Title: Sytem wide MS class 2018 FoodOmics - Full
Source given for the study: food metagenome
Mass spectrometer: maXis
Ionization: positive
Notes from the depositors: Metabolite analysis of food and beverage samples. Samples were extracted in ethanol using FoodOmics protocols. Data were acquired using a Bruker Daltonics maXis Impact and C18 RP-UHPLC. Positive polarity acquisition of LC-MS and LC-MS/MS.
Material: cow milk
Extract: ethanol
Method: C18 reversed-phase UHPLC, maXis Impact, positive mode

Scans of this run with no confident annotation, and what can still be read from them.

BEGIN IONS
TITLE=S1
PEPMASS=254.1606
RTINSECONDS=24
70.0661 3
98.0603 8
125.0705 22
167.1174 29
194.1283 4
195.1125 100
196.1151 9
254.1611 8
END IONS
[M+H]+ of C11H19N5O2; a weak lead is Verpacamide A, NC(N)=NCCCC1NC(=O)C2CCCN2C1=O or something close to it.
Peak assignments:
98.0603 = C5H8NO+
125.0705 = C6H9N2O+
167.1174 = C9H15N2O+
195.1125 = C10H15N2O2+
254.1611 = precursor
Structure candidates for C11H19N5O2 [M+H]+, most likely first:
Verpacamide A, NC(N)=NCCCC1NC(=O)C2CCCN2C1=O, p=0.68
none of these, p=0.32

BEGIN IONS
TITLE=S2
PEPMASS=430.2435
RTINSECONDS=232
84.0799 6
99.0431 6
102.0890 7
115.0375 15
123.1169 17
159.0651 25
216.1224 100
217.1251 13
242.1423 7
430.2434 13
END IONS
[M+H]+ of C21H35NO8, probably COC(=O)CCC(=O)OCCN1C(C)(C)CC(OC(=O)CCC(=O)OC)CC1(C)C.
Peak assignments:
84.0799 = C5H10N+ tetrahydropyridinium (piperidine type)
99.0431 = C5H7O2+
123.1169 = C9H15+
159.0651 = C7H11O4+ (piece *CCOC(=O)CCC(=O)OC)
216.1224 = C10H18NO4+
430.2434 = precursor
Structure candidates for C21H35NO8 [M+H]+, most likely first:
COC(=O)CCC(=O)OCCN1C(C)(C)CC(OC(=O)CCC(=O)OC)CC1(C)C, p=0.78
none of these, p=0.22

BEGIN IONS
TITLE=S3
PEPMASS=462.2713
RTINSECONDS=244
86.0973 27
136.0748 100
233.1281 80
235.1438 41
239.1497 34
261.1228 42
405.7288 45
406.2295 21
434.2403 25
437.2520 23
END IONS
Losses from the precursor: C2H4 to 434.2403.

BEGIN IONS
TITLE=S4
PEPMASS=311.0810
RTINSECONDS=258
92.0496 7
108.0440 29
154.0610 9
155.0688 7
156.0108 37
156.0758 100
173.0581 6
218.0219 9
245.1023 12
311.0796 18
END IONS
[M+H]+ of C12H14N4O4S, probably Sulfadimethoxine, COc1cc(NS(=O)(=O)c2ccc(N)cc2)nc(OC)n1.
Peak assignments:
92.0496 = C6H6N+ (piece *c1ccc(N)cc1)
108.0440 = C6H6NO+
154.0610 = C6H8N3O2+ (piece *Nc1cc(OC)nc(OC)n1)
156.0108 = C6H6NO2S+ (piece *S(=O)(=O)c1ccc(N)cc1)
156.0758 = C6H10N3O2+ (piece *Nc1cc(OC)nc(OC)n1)
218.0219 = C6H8N3O4S+ (piece *S(=O)(=O)Nc1cc(OC)nc(OC)n1)
245.1023 = C12H13N4O2+
311.0796 = precursor
Structure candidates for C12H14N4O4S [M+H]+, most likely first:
Sulfadimethoxine, COc1cc(NS(=O)(=O)c2ccc(N)cc2)nc(OC)n1, p=0.79
sulphamoprine, COc1cc(OC)nc(NS(=O)(=O)c2ccc(N)cc2)n1, p=0.09
Sulfadoxine, COc1ncnc(NS(=O)(=O)c2ccc(N)cc2)c1OC, p=0.05
none of these, p=0.07

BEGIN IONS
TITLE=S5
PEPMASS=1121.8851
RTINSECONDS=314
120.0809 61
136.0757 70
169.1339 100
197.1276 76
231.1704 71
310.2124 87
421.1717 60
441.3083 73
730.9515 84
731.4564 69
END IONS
By mass alone: 169.1339 C9H17N2O+, 136.0757 C8H10NO+, 120.0809 C8H10N+. Commonly read as 136.0757 (tyrosine immonium), 120.0809 (phenylalanine immonium), though other structures fit.

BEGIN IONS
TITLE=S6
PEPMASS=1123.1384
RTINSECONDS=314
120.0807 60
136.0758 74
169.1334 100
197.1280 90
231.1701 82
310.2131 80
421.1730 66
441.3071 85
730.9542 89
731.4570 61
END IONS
By mass alone: 169.1334 C9H17N2O+, 136.0758 C8H10NO+, 120.0807 C8H10N+. Commonly read as 136.0758 (tyrosine immonium), 120.0807 (phenylalanine immonium), though other structures fit.

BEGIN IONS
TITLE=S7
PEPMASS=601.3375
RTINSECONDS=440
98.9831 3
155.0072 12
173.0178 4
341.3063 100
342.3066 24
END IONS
The ion is C27H54O12P+. This scan alone may not settle the call.

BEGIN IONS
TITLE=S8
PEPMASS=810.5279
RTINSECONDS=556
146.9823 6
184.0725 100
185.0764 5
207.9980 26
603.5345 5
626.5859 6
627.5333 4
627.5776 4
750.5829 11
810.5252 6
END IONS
Ion formula probably C42H78NNaO10P+. This ion alone may not settle the call.
Peak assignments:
146.9823 = C2H5NaO4P+
207.9980 = C3H8NNaO6P+
603.5345 = C39H71O4+
626.5859 = C40H77NNaO2+
810.5252 = precursor

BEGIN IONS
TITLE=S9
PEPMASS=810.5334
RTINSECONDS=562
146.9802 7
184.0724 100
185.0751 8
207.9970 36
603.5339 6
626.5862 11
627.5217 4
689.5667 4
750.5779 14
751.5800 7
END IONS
Tentatively the lipid PS 38:5 (C44H76NO10P, [M+H]+). This scan alone may not settle the call.
Peak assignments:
184.0724 = C5H15NO4P+
603.5339 = C39H71O4+
626.5862 = C42H76NO2+
689.5667 = C43H77O6+

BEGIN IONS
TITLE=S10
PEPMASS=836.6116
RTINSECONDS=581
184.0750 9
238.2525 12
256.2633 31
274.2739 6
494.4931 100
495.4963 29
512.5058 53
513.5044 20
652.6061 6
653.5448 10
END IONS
Probably Hex2Cer 32:0;O2, C44H85NO13, as [M+H]+.
Peak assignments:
184.0750 = C12H10NO+
238.2525 = C16H32N+
256.2633 = C16H34NO+
274.2739 = C16H36NO2+
494.4931 = C32H64NO2+

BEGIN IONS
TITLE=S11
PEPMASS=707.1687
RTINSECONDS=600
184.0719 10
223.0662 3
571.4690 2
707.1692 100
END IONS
Likely siloxane background ion. This scan alone may not settle the call.

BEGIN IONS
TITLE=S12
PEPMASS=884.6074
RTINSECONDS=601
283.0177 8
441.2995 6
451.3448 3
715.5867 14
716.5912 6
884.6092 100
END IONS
Probably Hex2Cer 34:1;O2, C46H87NO13, as [M+Na]+. This scan alone may not settle the call.
Peak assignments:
283.0177 = C7H9NO11+•
441.2995 = C28H41O4+
451.3448 = C30H45NO2+•
884.6092 = precursor

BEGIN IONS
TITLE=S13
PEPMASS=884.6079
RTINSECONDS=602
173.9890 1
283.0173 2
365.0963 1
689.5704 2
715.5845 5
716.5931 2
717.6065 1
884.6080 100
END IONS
Probably Hex2Cer 34:1;O2, C46H87NO13, as [M+Na]+. This scan alone may not settle the call.
Peak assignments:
283.0173 = C7H9NO11+•
884.6080 = precursor

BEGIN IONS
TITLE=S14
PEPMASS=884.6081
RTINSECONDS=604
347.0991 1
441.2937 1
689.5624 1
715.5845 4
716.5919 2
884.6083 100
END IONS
Probably Hex2Cer 34:1;O2, C46H87NO13, as [M+Na]+. This scan alone may not settle the call.
Peak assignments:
347.0991 = C17H17NO7+•
884.6083 = precursor

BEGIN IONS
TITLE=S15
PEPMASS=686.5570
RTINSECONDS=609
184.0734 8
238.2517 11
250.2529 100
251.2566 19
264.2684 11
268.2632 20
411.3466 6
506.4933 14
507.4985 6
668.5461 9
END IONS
Tentatively the lipid HexCer 33:1;O2 (C39H75NO8, [M+H]+).
Peak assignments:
238.2517 = C16H32N+
250.2529 = C17H32N+
264.2684 = C18H34N+
268.2632 = C17H34NO+
411.3466 = C25H47O4+
506.4933 = C33H64NO2+
668.5461 = C39H74NO7+

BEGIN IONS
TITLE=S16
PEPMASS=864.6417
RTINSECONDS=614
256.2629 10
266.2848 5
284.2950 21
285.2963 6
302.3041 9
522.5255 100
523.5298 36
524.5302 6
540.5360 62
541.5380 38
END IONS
Tentatively the lipid Hex2Cer 34:0;O2 (C46H89NO13, [M+H]+).
Peak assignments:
256.2629 = C16H34NO+
266.2848 = C18H36N+
284.2950 = C18H38NO+
302.3041 = C18H40NO2+
522.5255 = C34H68NO2+
540.5360 = C34H70NO3+

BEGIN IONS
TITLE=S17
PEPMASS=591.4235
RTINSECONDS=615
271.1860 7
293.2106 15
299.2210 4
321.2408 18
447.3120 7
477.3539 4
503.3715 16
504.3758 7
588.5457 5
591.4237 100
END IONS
C33H60NaO7+; most likely C33H60O7 as [M+Na]+. No structure assigned.
Peak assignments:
293.2106 = C18H29O3+
299.2210 = C17H31O4+
477.3539 = C27H50NaO5+
591.4237 = precursor

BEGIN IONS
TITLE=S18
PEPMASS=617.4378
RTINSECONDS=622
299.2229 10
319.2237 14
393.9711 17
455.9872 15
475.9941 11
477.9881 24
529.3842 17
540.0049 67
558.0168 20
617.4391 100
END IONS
Ion formula probably C35H62NaO7+. Much of the strong signal is not assigned to this ion.

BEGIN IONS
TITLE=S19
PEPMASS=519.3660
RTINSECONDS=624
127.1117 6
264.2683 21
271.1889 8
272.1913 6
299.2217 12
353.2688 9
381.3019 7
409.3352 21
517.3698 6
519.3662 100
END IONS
Ion formula probably C29H52NaO6+. This scan alone may not settle the call.

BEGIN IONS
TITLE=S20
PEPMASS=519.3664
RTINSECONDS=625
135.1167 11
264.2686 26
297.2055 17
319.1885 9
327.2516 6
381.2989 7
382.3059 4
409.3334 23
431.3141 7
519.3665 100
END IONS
The ion is C29H52NaO6+.
Peak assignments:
135.1167 = C10H15+
297.2055 = C17H29O4+
319.1885 = C17H28NaO4+
381.2989 = C23H41O4+
519.3665 = precursor

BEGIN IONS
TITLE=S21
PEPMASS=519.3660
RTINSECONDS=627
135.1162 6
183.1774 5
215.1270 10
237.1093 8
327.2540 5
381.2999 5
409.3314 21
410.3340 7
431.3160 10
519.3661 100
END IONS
Ion formula probably C29H52NaO6+.
Peak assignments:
135.1162 = C10H15+
215.1270 = C11H19O4+
237.1093 = C11H18NaO4+
327.2540 = C19H35O4+
381.2999 = C23H41O4+
409.3314 = C25H45O4+
431.3160 = C27H43O4+
519.3661 = precursor

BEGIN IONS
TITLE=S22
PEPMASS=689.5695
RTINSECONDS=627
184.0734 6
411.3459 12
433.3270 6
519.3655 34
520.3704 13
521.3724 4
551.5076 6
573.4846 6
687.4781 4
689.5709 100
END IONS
C41H78NaO6+; most likely C41H78O6 as [M+Na]+. No structure assigned.
Peak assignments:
184.0734 = C9H12O4+•
433.3270 = C25H46NaO4+
519.3655 = C29H52NaO6+
573.4846 = C35H66NaO4+
689.5709 = precursor

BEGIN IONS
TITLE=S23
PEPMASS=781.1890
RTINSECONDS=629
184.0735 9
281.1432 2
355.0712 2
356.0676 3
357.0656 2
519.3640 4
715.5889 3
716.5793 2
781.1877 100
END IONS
Likely siloxane background ion. This scan alone may not settle the call.

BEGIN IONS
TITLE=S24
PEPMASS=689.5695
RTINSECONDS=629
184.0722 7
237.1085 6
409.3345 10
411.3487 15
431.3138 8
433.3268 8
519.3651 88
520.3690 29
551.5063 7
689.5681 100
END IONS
C41H78NaO6+; most likely C41H78O6 as [M+Na]+. No structure assigned.
Peak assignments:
237.1085 = C11H18NaO4+
431.3138 = C25H44NaO4+
433.3268 = C25H46NaO4+
519.3651 = C29H52NaO6+
689.5681 = precursor

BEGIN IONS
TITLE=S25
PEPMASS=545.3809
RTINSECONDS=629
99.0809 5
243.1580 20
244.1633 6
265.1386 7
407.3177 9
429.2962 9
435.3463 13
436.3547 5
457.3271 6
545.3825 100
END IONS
Ion formula probably C31H54NaO6+.
Peak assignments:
99.0809 = C6H11O+
243.1580 = C13H23O4+
429.2962 = C25H42NaO4+
435.3463 = C27H47O4+
436.3547 = C27H48O4+•
457.3271 = C27H46NaO4+
545.3825 = precursor

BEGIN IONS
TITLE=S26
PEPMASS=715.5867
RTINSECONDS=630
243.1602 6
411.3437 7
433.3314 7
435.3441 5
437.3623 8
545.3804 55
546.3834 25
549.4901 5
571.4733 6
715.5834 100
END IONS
Ion formula probably C43H80NaO6+.
Peak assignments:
411.3437 = C23H48NaO4+
433.3314 = C27H45O4+
437.3623 = C27H49O4+
545.3804 = C31H54NaO6+
715.5834 = precursor

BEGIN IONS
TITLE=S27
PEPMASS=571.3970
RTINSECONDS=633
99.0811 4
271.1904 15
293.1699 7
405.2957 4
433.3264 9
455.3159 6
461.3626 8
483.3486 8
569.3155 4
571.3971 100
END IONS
Ion formula probably C33H56NaO6+.
Peak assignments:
99.0811 = C6H11O+
271.1904 = C15H27O4+
405.2957 = C23H42NaO4+
433.3264 = C25H46NaO4+
461.3626 = C29H49O4+
483.3486 = C31H47O4+
571.3971 = precursor

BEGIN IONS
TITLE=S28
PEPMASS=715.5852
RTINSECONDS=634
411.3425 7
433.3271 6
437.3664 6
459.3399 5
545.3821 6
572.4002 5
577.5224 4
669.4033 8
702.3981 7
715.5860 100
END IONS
Ion formula probably C43H80NaO6+.

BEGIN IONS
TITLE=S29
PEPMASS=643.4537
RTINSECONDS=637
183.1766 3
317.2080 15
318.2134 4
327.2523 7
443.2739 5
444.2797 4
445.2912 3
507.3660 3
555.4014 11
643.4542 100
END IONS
Ranked ion formulas (unconfirmed): C34H63N2O9+ (score 0.35, explains 75%).

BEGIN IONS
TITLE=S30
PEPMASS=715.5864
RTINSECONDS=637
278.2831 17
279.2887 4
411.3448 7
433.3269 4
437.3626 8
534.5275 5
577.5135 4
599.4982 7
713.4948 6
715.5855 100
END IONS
Ion formula probably C43H80NaO6+.
